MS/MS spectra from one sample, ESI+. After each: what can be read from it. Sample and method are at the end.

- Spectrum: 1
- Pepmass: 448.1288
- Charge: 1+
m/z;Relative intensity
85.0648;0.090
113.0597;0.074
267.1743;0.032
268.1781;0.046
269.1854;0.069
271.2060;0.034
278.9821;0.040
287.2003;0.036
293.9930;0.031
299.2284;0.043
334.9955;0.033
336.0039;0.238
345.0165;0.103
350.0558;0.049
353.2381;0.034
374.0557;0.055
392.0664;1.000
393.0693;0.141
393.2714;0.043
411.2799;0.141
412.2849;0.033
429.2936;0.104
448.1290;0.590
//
Reads as metal adduct ion. Confidence 0.50. Retention 5.2 min.

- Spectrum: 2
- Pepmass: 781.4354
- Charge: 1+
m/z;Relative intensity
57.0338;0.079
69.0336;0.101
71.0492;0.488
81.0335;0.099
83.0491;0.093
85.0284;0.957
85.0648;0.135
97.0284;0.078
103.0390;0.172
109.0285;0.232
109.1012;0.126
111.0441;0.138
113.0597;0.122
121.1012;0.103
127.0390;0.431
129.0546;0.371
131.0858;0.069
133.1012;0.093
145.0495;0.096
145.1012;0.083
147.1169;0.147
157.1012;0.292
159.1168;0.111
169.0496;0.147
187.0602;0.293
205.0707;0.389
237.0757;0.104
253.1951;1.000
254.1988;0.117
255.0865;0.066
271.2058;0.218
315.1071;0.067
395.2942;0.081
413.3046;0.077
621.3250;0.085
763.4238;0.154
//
Ion C41H65O14+, likely [M+H]+ of C41H64O14; structure open. Confidence 0.81. Retention 5.2 min.
Peak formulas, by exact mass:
  m/z 57.0338 C3H5O+
  m/z 69.0336 C4H5O+
  m/z 71.0492 C4H7O+
  m/z 81.0335 C5H5O+
  m/z 83.0491 C5H7O+
  m/z 85.0284 C4H5O2+
  m/z 85.0648 C5H9O+
  m/z 97.0284 C5H5O2+
  m/z 103.0390 C4H7O3+
  m/z 109.0285 C6H5O2+
  m/z 109.1012 C8H13+
  m/z 111.0441 C6H7O2+
  m/z 113.0597 C6H9O2+
  m/z 127.0390 C6H7O3+
  m/z 129.0546 C6H9O3+
  m/z 131.0858 C10H11+
  m/z 133.1012 C10H13+
  m/z 145.0495 C6H9O4+
  m/z 145.1012 C11H13+
  m/z 147.1169 C11H15+
  m/z 157.1012 C12H13+
  m/z 159.1168 C12H15+
  m/z 169.0496 C8H9O4+
  m/z 187.0602 C8H11O5+
  m/z 205.0707 C8H13O6+
  m/z 237.0757 C12H13O5+
  m/z 253.1951 C19H25+
  m/z 255.0865 C12H15O6+
  m/z 271.2058 C19H27O+
  m/z 315.1071 C14H19O8+
  m/z 395.2942 C27H39O2+
  m/z 413.3046 C27H41O3+

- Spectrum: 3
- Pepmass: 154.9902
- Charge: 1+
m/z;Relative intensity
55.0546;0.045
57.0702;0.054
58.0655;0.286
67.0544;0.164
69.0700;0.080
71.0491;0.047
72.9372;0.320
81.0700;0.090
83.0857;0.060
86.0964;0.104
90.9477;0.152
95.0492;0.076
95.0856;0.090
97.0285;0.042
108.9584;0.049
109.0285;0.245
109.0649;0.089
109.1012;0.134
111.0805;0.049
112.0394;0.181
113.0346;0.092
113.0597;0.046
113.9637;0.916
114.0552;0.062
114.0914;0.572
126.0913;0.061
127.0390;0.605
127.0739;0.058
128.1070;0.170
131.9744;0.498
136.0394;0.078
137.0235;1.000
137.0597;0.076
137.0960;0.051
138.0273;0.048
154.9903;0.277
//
Likely iron adduct ion: FeC4H7N2O+. A better scan would help confirm this. Confidence 0.91. Retention 5.2 min.

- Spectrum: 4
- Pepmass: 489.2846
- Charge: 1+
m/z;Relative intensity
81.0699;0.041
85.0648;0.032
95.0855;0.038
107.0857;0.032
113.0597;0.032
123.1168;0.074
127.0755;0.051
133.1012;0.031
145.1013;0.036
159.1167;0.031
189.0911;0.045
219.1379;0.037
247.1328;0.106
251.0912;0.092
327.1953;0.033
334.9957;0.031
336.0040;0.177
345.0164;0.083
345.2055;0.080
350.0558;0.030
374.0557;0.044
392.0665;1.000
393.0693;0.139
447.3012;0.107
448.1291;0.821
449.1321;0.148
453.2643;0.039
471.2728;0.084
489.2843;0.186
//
Ion formula C28H41O7+; adduct and structure open. A better scan would help confirm this. Much of the strong signal is not assigned to this ion. Retention 5.2 min.

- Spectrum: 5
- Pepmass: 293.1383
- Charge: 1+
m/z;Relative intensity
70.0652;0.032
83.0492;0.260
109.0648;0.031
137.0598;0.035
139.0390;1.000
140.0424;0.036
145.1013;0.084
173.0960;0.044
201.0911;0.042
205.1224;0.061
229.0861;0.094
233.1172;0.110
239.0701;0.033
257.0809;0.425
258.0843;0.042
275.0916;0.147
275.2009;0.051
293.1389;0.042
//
Ion C16H21O5+, likely [M+H]+ of C16H20O5; structure open. Confidence 0.83. Retention 5.2 min.
Peak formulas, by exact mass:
  m/z 83.0492 C5H7O+
  m/z 139.0390 C7H7O3+ (loss of C9H14O2)
  m/z 145.1013 C11H13+ (loss of C5H8O5)
  m/z 173.0960 C12H13O+ (loss of C4H8O4)
  m/z 201.0911 C13H13O2+ (loss of C3H8O3)
  m/z 205.1224 C13H17O2+ (loss of C3H4O3)
  m/z 229.0861 C14H13O3+ (loss of C2H8O2)
  m/z 233.1172 C14H17O3+ (loss of C2H4O2)
  m/z 293.1389 C16H21O5+ precursor

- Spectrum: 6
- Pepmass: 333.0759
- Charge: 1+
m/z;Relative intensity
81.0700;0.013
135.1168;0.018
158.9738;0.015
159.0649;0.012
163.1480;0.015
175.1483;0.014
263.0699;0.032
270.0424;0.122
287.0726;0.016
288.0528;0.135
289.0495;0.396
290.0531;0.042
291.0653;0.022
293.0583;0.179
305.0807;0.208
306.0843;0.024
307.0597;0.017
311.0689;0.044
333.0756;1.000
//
Ion C20H13O5+, likely [M+H]+ of C20H12O5; structure open. A better scan would help confirm this. Confidence 0.70. Retention 5.2 min.
Peak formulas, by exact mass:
  m/z 263.0699 C17H11O3+ (loss of C3H2O2)
  m/z 291.0653 C18H11O4+ (loss of C2H2O)
  m/z 305.0807 C19H13O4+ (loss of CO)
  m/z 307.0597 C18H11O5+ (loss of C2H2)
  m/z 333.0756 C20H13O5+ precursor

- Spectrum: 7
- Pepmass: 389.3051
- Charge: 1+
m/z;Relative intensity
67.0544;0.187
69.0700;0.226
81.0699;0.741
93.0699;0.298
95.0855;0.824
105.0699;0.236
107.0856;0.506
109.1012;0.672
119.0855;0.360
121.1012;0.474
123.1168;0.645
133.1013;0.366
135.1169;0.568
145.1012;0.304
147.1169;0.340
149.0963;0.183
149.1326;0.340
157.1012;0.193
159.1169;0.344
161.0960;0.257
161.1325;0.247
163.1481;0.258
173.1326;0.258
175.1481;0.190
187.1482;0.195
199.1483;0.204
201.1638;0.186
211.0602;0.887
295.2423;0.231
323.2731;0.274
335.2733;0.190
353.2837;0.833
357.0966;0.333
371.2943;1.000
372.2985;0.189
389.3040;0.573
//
Ion C25H41O3+, likely [M+H]+ of C25H40O3; structure open. Confidence 0.76. Retention 5.2 min.
Peak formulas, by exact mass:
  m/z 67.0544 C5H7+
  m/z 69.0700 C5H9+
  m/z 81.0699 C6H9+
  m/z 93.0699 C7H9+
  m/z 95.0855 C7H11+
  m/z 105.0699 C8H9+
  m/z 107.0856 C8H11+
  m/z 109.1012 C8H13+
  m/z 119.0855 C9H11+
  m/z 123.1168 C9H15+
  m/z 133.1013 C10H13+
  m/z 135.1169 C10H15+
  m/z 145.1012 C11H13+
  m/z 147.1169 C11H15+
  m/z 149.0963 C10H13O+
  m/z 149.1326 C11H17+
  m/z 157.1012 C12H13+
  m/z 159.1169 C12H15+
  m/z 161.0960 C11H13O+
  m/z 161.1325 C12H17+
  m/z 163.1481 C12H19+
  m/z 173.1326 C13H17+
  m/z 175.1481 C13H19+
  m/z 187.1482 C14H19+
  m/z 199.1483 C15H19+ (loss of C10H22O3)
  m/z 201.1638 C15H21+ (loss of C10H20O3)
  m/z 295.2423 C22H31+ (loss of C3H10O3)
  m/z 323.2731 C24H35+ (loss of CH6O3)
  m/z 335.2733 C25H35+ (loss of 3 H2O)
  m/z 353.2837 C25H37O+ (loss of 2 H2O)
  m/z 371.2943 C25H39O2+ (loss of H2O)
  m/z 389.3040 C25H41O3+ precursor

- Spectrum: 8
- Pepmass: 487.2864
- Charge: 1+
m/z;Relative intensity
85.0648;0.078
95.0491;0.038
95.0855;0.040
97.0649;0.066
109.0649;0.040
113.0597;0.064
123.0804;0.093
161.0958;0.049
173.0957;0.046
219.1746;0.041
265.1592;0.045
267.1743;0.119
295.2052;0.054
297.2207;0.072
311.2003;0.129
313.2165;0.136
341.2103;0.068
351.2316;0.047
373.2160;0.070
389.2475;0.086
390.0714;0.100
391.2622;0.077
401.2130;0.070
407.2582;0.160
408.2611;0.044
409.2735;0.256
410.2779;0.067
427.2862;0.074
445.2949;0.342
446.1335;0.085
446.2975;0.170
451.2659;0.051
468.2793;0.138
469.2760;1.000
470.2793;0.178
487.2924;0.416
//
Precursor loses H2O to 469.2760. Small ions: 123.0804 C8H11O+, 113.0597 C6H9O2+, 97.0649 C6H9O+, 85.0648 C5H9O+. Retention 5.3 min.

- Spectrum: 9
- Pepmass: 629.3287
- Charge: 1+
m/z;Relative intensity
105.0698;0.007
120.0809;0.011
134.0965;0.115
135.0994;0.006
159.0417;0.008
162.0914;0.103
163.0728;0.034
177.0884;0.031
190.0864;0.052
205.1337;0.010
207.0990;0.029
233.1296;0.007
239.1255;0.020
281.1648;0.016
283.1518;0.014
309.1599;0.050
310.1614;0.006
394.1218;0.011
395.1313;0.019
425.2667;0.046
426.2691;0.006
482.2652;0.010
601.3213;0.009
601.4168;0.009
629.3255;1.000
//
Small ions: 134.0965 C9H12N+, 120.0809 C8H10N+, 105.0698 C8H9+. Retention 5.3 min.

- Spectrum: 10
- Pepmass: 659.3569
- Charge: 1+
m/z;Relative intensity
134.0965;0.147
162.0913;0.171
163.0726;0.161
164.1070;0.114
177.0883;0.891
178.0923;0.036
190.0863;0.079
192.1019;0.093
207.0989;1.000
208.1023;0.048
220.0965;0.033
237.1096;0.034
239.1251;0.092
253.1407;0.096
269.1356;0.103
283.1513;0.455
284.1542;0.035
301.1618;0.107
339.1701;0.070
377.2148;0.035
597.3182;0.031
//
Small ions: 164.1070 C10H14NO+, 134.0965 C9H12N+. Retention 5.3 min.

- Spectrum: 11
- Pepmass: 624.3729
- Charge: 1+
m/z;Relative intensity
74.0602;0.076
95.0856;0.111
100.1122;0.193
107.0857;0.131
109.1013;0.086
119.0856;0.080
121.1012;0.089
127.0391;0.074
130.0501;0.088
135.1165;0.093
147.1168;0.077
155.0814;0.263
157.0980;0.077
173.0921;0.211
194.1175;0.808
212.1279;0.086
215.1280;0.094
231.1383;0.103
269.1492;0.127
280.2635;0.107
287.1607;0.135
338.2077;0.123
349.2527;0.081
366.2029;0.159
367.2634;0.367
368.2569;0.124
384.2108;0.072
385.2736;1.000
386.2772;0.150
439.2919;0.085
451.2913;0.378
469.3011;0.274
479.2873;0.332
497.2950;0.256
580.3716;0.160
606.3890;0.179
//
Small ions: 173.0921 C7H13N2O3+, 155.0814 C7H11N2O2+, 147.1168 C11H15+, 135.1165 C10H15+, 130.0501 C5H8NO3+, 127.0391 C6H7O3+, 119.0856 C9H11+, 109.1013 C8H13+, 107.0857 C8H11+, 100.1122 C6H14N+, 95.0856 C7H11+, 74.0602 C3H8NO+. Retention 5.3 min.

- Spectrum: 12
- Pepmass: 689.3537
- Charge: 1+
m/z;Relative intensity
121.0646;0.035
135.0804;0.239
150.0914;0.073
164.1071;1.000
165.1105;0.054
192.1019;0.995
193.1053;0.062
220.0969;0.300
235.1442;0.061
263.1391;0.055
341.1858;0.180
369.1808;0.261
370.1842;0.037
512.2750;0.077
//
Small ions: 164.1071 C10H14NO+, 150.0914 C9H12NO+, 135.0804 C9H11O+. Retention 5.3 min.

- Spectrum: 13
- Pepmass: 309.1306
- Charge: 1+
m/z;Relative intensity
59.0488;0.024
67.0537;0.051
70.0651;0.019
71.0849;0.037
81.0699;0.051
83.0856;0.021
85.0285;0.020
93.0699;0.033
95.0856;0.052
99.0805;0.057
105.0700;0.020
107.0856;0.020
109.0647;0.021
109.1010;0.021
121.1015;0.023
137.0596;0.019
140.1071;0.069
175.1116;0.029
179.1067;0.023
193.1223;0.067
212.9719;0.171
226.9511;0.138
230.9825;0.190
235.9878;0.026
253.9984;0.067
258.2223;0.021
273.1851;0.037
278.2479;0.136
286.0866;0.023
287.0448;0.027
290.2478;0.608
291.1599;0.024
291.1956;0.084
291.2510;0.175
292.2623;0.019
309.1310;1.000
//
Ion formula probably C12H17N6O4+. This spectrum alone may not be enough to confirm it. Retention 5.3 min.

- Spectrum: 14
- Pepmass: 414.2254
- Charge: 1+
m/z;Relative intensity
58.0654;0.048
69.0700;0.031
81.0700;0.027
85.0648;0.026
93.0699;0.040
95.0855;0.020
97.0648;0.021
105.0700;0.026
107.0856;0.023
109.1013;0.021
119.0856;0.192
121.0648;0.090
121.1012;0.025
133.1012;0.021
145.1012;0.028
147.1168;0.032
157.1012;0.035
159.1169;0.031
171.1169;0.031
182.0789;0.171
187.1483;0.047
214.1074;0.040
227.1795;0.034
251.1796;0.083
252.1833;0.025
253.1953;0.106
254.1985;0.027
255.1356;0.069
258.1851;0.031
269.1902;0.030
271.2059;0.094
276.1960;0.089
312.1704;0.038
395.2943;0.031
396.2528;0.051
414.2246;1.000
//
Ion C22H33NNaO5+, likely [M+Na]+ of C22H33NO5; structure open. Another ion of the same compound would help confirm this. Confidence 0.79. Retention 5.4 min.
Peak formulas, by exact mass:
  m/z 58.0654 C3H8N+
  m/z 69.0700 C5H9+
  m/z 81.0700 C6H9+
  m/z 85.0648 C5H9O+
  m/z 93.0699 C7H9+
  m/z 95.0855 C7H11+
  m/z 97.0648 C6H9O+
  m/z 105.0700 C8H9+
  m/z 107.0856 C8H11+
  m/z 109.1013 C8H13+
  m/z 119.0856 C9H11+
  m/z 121.0648 C8H9O+
  m/z 133.1012 C10H13+
  m/z 145.1012 C11H13+
  m/z 147.1168 C11H15+
  m/z 157.1012 C12H13+
  m/z 159.1169 C12H15+
  m/z 171.1169 C13H15+
  m/z 182.0789 C7H13NNaO3+
  m/z 187.1483 C14H19+
  m/z 214.1074 C10H16NO4+
  m/z 227.1795 C17H23+ (loss of C5H10NNaO5)
  m/z 251.1796 C19H23+ (loss of C3H10NNaO5)
  m/z 253.1953 C19H25+ (loss of C3H8NNaO5)
  m/z 255.1356 C15H20NaO2+ (loss of C7H13NO3)
  m/z 258.1851 C17H24NO+ (loss of C5H9NaO4)
  m/z 269.1902 C19H25O+ (loss of C3H8NNaO4)
  m/z 271.2059 C19H27O+ (loss of C3H6NNaO4)
  m/z 276.1960 C17H26NO2+ (loss of C5H7NaO3)
  m/z 312.1704 C18H25NaO3+•
  m/z 414.2246 C22H33NNaO5+ precursor

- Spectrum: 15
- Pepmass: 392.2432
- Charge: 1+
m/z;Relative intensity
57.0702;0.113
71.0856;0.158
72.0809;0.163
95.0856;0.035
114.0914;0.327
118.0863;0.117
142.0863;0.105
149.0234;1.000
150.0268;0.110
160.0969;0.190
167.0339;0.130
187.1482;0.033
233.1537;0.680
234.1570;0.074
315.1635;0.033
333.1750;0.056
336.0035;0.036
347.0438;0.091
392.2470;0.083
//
Ion C22H34NO5+, likely [M+H]+ of C22H33NO5; structure open. Confidence 0.85. Retention 5.4 min.
Structure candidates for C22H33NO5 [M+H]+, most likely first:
  Berkedrimane A, CC(=O)NC(C(=O)OC1CCC(C)(C)C2CC=C3C(=O)OCC3C12C)C(C)C (0.22)
  something else (0.78)
Peak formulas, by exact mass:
  m/z 57.0702 C4H9+
  m/z 71.0856 C5H11+
  m/z 72.0809 C4H10N+
  m/z 114.0914 C6H12NO+
  m/z 118.0863 C5H12NO2+
  m/z 142.0863 C7H12NO2+
  m/z 149.0234 C8H5O3+
  m/z 160.0969 C7H14NO3+
  m/z 167.0339 C8H7O4+
  m/z 233.1537 C15H21O2+ (loss of C7H13NO3)
  m/z 392.2470 C22H34NO5+ precursor

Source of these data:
Organism or sample type: Alternaria
MS platform: Q Exactive
Preparation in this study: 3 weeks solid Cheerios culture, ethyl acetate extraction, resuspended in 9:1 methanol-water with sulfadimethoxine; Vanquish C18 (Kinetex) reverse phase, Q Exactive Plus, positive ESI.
Extract: ethyl acetate
Material: fungal culture extract
Method: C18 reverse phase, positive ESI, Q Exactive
Time: 3 weeks
Study: Chemical and Genetic Fungal Diversity
Tags: LCMS, ALTERNARIA
Repository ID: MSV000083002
